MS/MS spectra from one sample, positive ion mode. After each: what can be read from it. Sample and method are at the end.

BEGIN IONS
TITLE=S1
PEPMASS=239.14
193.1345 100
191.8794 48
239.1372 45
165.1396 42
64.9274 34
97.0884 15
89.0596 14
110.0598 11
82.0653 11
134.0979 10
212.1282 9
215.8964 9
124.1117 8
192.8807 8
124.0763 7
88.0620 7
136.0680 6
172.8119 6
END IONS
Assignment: Fragments with one fitting formula: 124.0763 C7H10NO+, 110.0598 C6H8NO+, 89.0596 C4H9O2+, 82.0653 C5H8N+. No confident formula. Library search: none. Eluted at 7.0 min.

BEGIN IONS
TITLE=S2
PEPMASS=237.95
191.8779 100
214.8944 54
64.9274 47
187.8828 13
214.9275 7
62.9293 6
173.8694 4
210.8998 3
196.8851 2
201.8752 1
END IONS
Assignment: Likely inorganic or metal-containing ion. (p = 0.80). Eluted at 7.0 min.

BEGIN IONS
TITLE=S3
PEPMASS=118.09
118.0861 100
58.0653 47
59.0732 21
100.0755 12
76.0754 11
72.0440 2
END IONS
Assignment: No confident formula. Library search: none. Eluted at 7.1 min.

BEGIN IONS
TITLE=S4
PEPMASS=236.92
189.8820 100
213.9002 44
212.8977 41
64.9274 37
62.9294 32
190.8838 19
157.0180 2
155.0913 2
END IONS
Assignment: Likely inorganic or metal-containing ion. (p = 0.80). Eluted at 7.1 min.

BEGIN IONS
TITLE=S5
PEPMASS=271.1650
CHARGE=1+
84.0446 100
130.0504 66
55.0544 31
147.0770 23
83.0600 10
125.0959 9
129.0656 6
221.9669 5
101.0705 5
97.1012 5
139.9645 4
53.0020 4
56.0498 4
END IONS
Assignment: Fragments with one fitting formula: 147.0770 C5H11N2O3+, 130.0504 C5H8NO3+, 129.0656 C5H9N2O2+, 125.0959 C8H13O+, 84.0446 C4H6NO+, 83.0600 C4H7N2+, 55.0544 C4H7+. Often a marker: 84.0446 (glutamate or glutamine fragment); isomers are possible. No confident formula. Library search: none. Eluted at 7.1 min.

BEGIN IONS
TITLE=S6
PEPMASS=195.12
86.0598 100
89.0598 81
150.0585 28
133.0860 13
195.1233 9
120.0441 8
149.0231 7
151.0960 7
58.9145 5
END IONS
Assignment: Fragments with one fitting formula: 86.0598 C4H8NO+. No confident formula. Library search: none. Eluted at 7.1 min.

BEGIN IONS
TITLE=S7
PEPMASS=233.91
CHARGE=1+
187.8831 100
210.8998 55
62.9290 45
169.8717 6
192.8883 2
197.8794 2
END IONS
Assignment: Likely inorganic or metal-containing ion. (p = 0.80). Eluted at 7.1 min.

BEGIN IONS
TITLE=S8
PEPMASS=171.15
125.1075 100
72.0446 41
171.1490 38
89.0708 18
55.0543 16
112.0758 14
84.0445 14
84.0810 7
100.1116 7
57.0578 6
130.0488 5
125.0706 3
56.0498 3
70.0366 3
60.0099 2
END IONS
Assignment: Fragments with one fitting formula: 125.1075 C7H13N2+, 112.0758 C6H10NO+, 89.0708 C3H9N2O+, 84.0810 C5H10N+, 84.0445 C4H6NO+, 72.0446 C3H6NO+, 55.0543 C4H7+. No confident formula. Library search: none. Eluted at 7.1 min.

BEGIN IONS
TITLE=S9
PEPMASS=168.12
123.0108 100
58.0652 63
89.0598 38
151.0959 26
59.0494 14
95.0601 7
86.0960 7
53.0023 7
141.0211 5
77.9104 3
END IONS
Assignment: No confident formula. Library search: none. Eluted at 7.1 min.

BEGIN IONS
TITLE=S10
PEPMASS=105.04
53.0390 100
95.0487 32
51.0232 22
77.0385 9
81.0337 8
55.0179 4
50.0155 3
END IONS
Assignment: No confident formula. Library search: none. Eluted at 7.1 min.

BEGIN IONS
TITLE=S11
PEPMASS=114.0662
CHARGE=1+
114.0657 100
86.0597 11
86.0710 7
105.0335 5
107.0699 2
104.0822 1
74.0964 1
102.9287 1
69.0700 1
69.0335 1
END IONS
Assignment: Fragments with one fitting formula: 86.0710 C3H8N3+, 86.0597 C4H8NO+, 69.0700 C5H9+, 69.0335 C4H5O+. No confident formula. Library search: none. Eluted at 7.1 min.

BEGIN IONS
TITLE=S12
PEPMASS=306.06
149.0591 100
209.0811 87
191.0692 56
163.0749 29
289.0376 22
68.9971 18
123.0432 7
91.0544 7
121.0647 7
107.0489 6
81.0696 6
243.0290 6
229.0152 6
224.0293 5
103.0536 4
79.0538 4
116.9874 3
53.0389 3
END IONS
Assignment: Fragments with one fitting formula: 121.0647 C8H9O+, 107.0489 C7H7O+, 91.0544 C7H7+, 81.0696 C6H9+. No confident formula. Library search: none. Eluted at 7.1 min.

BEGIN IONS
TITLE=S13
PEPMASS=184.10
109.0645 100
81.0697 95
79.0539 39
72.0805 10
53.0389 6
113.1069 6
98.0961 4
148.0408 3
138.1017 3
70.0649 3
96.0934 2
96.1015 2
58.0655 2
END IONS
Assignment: No confident formula. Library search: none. Eluted at 7.1 min.

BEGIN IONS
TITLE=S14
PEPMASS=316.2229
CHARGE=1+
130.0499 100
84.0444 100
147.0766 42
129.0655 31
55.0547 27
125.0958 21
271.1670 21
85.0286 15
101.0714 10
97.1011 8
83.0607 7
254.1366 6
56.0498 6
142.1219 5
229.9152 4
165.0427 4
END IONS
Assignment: Fragments with one fitting formula: 147.0766 C5H11N2O3+, 130.0499 C5H8NO3+, 129.0655 C5H9N2O2+, 125.0958 C8H13O+, 101.0714 C4H9N2O+, 97.1011 C7H13+, 85.0286 C4H5O2+, 84.0444 C4H6NO+, 83.0607 C4H7N2+, 56.0498 C3H6N+, 55.0547 C4H7+. Often a marker: 84.0444 (glutamate or glutamine fragment); isomers are possible. No confident formula. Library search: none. Eluted at 7.1 min.

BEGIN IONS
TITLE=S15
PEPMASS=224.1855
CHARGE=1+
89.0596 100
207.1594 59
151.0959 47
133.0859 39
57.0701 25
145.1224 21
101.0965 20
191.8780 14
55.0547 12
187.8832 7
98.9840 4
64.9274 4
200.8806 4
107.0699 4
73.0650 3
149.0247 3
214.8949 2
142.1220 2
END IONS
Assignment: No confident formula. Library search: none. Eluted at 7.1 min.

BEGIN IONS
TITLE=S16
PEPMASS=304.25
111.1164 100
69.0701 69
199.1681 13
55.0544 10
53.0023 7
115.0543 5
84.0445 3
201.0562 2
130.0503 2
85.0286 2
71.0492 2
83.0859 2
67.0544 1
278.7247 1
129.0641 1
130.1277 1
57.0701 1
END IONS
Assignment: Fragments with one fitting formula: 111.1164 C8H15+, 69.0701 C5H9+, 55.0544 C4H7+. No confident formula. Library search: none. Eluted at 7.1 min.

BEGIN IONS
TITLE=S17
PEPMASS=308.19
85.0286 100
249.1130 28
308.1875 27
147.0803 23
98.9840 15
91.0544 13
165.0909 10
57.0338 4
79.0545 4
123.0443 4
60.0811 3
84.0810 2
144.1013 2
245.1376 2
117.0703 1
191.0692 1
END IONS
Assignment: Fragments with one fitting formula: 91.0544 C7H7+, 85.0286 C4H5O2+. Often a marker: 85.0286 (the acylcarnitine marker); isomers are possible. No confident formula. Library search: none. Eluted at 7.1 min.

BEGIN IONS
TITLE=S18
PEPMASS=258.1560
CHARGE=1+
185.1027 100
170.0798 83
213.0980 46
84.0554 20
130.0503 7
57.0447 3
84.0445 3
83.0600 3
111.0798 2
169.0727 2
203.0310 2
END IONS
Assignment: Fragments with one fitting formula: 84.0554 C3H6N3+. No confident formula. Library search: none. Eluted at 7.2 min.

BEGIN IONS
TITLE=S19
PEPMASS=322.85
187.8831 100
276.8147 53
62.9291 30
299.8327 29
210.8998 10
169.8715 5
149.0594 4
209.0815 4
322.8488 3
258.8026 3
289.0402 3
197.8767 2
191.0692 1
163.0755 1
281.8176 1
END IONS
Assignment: Likely inorganic or metal-containing ion. (p = 0.80). Eluted at 7.2 min.

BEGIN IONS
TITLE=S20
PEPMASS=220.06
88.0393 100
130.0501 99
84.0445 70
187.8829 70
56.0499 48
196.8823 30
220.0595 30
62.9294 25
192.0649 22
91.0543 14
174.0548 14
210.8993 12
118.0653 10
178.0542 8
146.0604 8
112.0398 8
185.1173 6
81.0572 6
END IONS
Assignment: Fragments with one fitting formula: 130.0501 C5H8NO3+, 118.0653 C8H8N+, 112.0398 C5H6NO2+, 91.0543 C7H7+, 88.0393 C3H6NO2+, 84.0445 C4H6NO+, 56.0499 C3H6N+. Often a marker: 84.0445 (glutamate or glutamine fragment); isomers are possible. No confident formula. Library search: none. Eluted at 7.2 min.

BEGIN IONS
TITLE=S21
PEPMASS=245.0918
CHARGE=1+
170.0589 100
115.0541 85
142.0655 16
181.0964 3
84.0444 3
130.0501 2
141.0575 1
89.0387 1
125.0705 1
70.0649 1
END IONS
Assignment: Fragments with one fitting formula: 142.0655 C10H8N+, 115.0541 C9H7+. No confident formula. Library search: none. Eluted at 7.2 min.

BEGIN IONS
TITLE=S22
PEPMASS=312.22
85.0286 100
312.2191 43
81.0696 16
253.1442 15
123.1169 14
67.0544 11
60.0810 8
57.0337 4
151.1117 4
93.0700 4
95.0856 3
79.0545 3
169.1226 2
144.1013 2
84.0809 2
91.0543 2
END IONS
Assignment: Fragments with one fitting formula: 123.1169 C9H15+, 85.0286 C4H5O2+, 81.0696 C6H9+, 67.0544 C5H7+, 60.0810 C3H10N+. Often a marker: 85.0286 (the acylcarnitine marker); isomers are possible. No confident formula. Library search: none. Eluted at 7.2 min.

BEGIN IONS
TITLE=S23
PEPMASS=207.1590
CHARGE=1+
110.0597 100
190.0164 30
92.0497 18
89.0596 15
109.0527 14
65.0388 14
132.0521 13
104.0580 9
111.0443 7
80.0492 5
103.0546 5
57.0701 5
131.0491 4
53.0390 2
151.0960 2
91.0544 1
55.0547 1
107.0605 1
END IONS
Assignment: Fragments with one fitting formula: 92.0497 C6H6N+, 89.0596 C4H9O2+, 80.0492 C5H6N+. No confident formula. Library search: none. Eluted at 7.2 min.

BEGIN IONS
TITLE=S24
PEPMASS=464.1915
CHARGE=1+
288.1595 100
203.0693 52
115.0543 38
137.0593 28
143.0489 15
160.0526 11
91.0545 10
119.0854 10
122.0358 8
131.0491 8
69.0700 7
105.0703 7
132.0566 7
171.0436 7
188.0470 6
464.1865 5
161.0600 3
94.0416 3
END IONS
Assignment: Fragments with one fitting formula: 143.0489 C10H7O+, 119.0854 C9H11+, 115.0543 C9H7+, 105.0703 C8H9+, 91.0545 C7H7+, 69.0700 C5H9+. No confident formula. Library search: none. Eluted at 7.2 min.

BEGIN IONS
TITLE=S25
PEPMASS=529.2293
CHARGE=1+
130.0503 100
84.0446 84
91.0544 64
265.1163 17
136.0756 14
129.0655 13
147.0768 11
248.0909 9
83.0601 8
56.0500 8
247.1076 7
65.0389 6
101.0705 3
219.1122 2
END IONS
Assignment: Fragments with one fitting formula: 147.0768 C5H11N2O3+, 136.0756 C8H10NO+, 130.0503 C5H8NO3+, 129.0655 C5H9N2O2+, 91.0544 C7H7+, 84.0446 C4H6NO+, 83.0601 C4H7N2+, 65.0389 C5H5+, 56.0500 C3H6N+. Often a marker: 91.0544 (benzyl or tropylium), 84.0446 (glutamate or glutamine fragment); isomers are possible. No confident formula. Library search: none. Eluted at 7.2 min.

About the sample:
Organism: Homo sapiens
Mass spectrometer: Q Exactive
Method: pHILIC, Q Exactive, positive mode MS/MS
Material: urine
Clinical group: resistant hypertension patients
Extract: chloroform/methanol/water (1:3:1)
Smoking: NonSmoker
Study: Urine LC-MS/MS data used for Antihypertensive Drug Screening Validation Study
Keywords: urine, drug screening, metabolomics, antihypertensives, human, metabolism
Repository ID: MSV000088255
